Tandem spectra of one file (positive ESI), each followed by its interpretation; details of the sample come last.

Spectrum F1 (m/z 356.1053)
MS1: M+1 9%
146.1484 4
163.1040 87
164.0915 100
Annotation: Composition C16H19O9+; not identified further. What was isolated is the M+1 isotope of that ion. Elutes at 16.6 min. CE 35.

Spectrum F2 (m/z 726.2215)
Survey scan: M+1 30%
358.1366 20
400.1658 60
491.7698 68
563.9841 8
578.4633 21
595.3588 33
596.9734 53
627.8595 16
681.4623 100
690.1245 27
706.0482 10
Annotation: Ion formula probably C32H40NO18+. Another ion of the same compound would help confirm this. Much of the strong signal is not assigned to this ion. Elutes at 16.6 min. CE 35.

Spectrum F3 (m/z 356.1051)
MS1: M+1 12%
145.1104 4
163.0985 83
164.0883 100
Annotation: Ion formula probably C16H19O9+. What was isolated is the M+1 isotope of that ion. Elutes at 16.6 min. CE 35.

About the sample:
Organism listed for the study: Brassica oleracea var. capitata
Mass spectrometer: LTQ-FT (Thermo Fisher Scientific)
Sample: organism: Brassica oleracea var. capitata; cultivar: Teruyoshi; tissue: leaf
Title: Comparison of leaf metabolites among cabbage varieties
